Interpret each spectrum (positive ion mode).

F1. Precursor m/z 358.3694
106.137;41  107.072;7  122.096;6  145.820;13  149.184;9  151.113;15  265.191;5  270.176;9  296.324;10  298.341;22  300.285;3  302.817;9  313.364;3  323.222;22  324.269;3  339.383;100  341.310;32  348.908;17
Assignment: Tentative composition C22H48NO2+. RT = 16.1 min

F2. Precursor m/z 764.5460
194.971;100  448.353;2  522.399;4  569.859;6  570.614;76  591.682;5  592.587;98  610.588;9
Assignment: Tentative composition C40H79NO10P+. This scan alone may not settle the call. RT = 16.2 min

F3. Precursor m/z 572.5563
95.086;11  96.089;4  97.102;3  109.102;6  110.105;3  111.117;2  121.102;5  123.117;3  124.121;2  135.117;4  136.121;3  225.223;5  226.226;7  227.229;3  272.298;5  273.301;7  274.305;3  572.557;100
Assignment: By mass alone: 135.117 C10H15+, 123.117 C9H15+, 121.102 C9H13+, 111.117 C8H15+, 109.102 C8H13+, 97.102 C7H13+, 95.086 C7H11+. No formula scored well. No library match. RT = 15.8 min

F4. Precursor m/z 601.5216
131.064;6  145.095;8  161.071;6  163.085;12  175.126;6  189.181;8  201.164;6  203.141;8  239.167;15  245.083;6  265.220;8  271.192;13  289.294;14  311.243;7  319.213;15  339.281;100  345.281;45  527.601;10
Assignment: Tentative composition C39H69O4+. Much of the strong signal is not assigned to this ion. RT = 16.0 min

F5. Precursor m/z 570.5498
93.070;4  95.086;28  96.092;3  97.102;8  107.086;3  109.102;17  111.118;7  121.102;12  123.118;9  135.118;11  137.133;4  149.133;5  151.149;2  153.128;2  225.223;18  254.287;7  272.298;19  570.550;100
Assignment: By mass alone: 153.128 C10H17O+, 151.149 C11H19+, 149.133 C11H17+, 137.133 C10H17+, 135.118 C10H15+, 123.118 C9H15+, 121.102 C9H13+, 111.118 C8H15+, 109.102 C8H13+, 107.086 C8H11+, 97.102 C7H13+, 95.086 C7H11+, 93.070 C7H9+. No formula scored well. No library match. RT = 15.8 min

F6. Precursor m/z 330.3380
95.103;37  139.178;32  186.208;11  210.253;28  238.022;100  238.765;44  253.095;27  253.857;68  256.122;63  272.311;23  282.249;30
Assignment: C20H44NO2+; most likely C20H40O2 as [M+NH4]+. No structure assigned. Much of the strong signal is not assigned to this ion. RT = 16.1 min

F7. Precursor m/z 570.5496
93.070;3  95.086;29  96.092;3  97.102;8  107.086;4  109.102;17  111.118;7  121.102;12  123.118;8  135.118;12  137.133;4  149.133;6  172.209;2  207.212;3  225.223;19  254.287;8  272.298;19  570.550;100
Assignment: By mass alone: 149.133 C11H17+, 137.133 C10H17+, 135.118 C10H15+, 123.118 C9H15+, 121.102 C9H13+, 111.118 C8H15+, 109.102 C8H13+, 107.086 C8H11+, 97.102 C7H13+, 95.086 C7H11+, 93.070 C7H9+. No formula scored well. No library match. RT = 16.1 min

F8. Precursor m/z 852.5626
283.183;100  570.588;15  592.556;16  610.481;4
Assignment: Tentatively the lipid PI 34:2 (C43H79O13P, [M+NH4]+). This scan alone may not settle the call. RT = 15.9 min

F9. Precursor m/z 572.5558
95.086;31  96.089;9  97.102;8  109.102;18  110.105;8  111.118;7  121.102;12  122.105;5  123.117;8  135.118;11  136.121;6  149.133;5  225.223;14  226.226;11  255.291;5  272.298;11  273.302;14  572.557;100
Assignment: By mass alone: 149.133 C11H17+, 135.118 C10H15+, 123.117 C9H15+, 121.102 C9H13+, 111.118 C8H15+, 109.102 C8H13+, 97.102 C7H13+, 95.086 C7H11+. No formula scored well. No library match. RT = 16.3 min

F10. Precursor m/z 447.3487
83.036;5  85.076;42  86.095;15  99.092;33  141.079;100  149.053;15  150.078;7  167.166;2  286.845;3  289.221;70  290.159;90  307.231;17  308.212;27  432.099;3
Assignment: By mass alone: 150.078 C6H8N5+, 85.076 C4H9N2+. No formula scored well. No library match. RT = 15.8 min

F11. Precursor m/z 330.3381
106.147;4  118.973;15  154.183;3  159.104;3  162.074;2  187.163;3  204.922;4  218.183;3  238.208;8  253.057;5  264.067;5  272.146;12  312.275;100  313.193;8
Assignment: Tentative composition C20H44NO2+. Much of the strong signal is not assigned to this ion. RT = 15.8 min

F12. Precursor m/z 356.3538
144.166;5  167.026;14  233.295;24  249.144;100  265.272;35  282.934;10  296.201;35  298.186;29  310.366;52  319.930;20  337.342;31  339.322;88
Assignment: Ion formula C22H46NO2+; adduct and structure open. Much of the strong signal is not assigned to this ion. RT = 16.0 min

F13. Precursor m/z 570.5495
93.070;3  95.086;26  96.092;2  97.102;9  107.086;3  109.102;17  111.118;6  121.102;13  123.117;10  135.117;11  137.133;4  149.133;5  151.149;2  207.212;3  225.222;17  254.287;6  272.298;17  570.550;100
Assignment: By mass alone: 151.149 C11H19+, 149.133 C11H17+, 137.133 C10H17+, 135.117 C10H15+, 123.117 C9H15+, 121.102 C9H13+, 111.118 C8H15+, 109.102 C8H13+, 107.086 C8H11+, 97.102 C7H13+, 95.086 C7H11+, 93.070 C7H9+. No formula scored well. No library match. RT = 16.0 min

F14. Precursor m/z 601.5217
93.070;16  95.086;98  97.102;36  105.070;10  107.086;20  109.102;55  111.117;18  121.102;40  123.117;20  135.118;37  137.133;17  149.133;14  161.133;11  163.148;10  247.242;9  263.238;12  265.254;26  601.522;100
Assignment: C39H69O4+; most likely C39H70O5 as [M+H-H2O]+. No structure assigned. RT = 15.8 min.
Peaks: 93.070 C7H9+; 95.086 C7H11+; 97.102 C7H13+; 105.070 C8H9+; 107.086 C8H11+; 109.102 C8H13+; 111.117 C8H15+; 121.102 C9H13+; 123.117 C9H15+; 135.118 C10H15+; 137.133 C10H17+; 149.133 C11H17+; 161.133 C12H17+; 163.148 C12H19+; 247.242 C18H31+; 263.238 C18H31O+; 265.254 C18H33O+; 601.522 C39H69O4+ precursor

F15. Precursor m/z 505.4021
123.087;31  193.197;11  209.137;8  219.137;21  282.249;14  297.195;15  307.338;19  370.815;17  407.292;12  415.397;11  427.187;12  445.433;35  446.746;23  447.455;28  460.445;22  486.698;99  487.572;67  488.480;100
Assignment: Tentative composition C30H53N2O4+. This scan alone may not settle the call. Much of the strong signal is not assigned to this ion. RT = 15.9 min

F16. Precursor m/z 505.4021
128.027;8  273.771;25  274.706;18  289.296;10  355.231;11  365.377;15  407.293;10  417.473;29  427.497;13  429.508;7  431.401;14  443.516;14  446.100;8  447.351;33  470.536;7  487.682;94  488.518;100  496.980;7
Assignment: Tentative composition C30H53N2O4+. This scan alone may not settle the call. Much of the strong signal is not assigned to this ion. RT = 15.8 min

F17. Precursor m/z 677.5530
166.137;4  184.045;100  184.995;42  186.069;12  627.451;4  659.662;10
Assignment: Tentative composition C45H73O4+. This scan alone may not settle the call. Much of the strong signal is not assigned to this ion. RT = 16.2 min

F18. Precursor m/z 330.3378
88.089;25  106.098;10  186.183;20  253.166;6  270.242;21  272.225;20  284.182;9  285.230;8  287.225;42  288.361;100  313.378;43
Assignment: Tentative composition C20H44NO2+. Much of the strong signal is not assigned to this ion. RT = 16.3 min

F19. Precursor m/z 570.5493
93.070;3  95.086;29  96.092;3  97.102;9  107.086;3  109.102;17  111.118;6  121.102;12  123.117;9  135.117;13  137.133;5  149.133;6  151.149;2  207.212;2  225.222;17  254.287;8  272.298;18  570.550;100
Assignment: By mass alone: 151.149 C11H19+, 149.133 C11H17+, 137.133 C10H17+, 135.117 C10H15+, 123.117 C9H15+, 121.102 C9H13+, 111.118 C8H15+, 109.102 C8H13+, 107.086 C8H11+, 97.102 C7H13+, 95.086 C7H11+, 93.070 C7H9+. No formula scored well. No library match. RT = 16.3 min

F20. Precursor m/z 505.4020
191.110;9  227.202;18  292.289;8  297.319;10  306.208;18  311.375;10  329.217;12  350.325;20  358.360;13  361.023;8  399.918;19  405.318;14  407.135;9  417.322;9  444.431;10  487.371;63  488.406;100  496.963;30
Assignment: Tentative composition C30H53N2O4+. This scan alone may not settle the call. Much of the strong signal is not assigned to this ion. RT = 16.1 min

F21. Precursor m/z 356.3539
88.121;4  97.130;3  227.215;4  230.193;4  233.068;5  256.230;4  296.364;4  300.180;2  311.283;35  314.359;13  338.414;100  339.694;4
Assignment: Ion formula C22H46NO2+; adduct and structure open. Much of the strong signal is not assigned to this ion. RT = 15.9 min

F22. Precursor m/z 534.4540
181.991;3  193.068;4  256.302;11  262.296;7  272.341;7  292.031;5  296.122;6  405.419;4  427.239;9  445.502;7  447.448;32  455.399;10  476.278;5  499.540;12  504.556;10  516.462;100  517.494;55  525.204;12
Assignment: Tentative composition C33H60NO4+. This scan alone may not settle the call. Much of the strong signal is not assigned to this ion. RT = 15.8 min

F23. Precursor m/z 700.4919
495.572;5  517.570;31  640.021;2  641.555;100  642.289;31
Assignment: Tentative composition C36H72NNaO8P+. Much of the strong signal is not assigned to this ion. RT = 16.1 min

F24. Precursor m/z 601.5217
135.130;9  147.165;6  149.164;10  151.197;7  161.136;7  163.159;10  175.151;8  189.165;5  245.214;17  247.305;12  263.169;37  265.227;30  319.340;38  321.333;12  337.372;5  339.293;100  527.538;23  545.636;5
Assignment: Tentative composition C39H69O4+. Much of the strong signal is not assigned to this ion. RT = 15.8 min

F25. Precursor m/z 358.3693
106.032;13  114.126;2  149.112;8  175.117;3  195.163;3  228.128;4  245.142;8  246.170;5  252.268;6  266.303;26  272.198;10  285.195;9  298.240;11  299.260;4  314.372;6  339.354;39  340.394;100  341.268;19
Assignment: Tentative composition C22H48NO2+. RT = 16.2 min

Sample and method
Organism: Homo sapiens
MS platform: LTQ Orbitrap Velos
Study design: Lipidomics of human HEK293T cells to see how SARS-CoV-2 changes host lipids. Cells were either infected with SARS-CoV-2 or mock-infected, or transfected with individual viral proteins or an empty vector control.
Time: 48 h
Strain: HEK293T
Material: cells
Treatment: viral protein orf7b plasmid
Dataset: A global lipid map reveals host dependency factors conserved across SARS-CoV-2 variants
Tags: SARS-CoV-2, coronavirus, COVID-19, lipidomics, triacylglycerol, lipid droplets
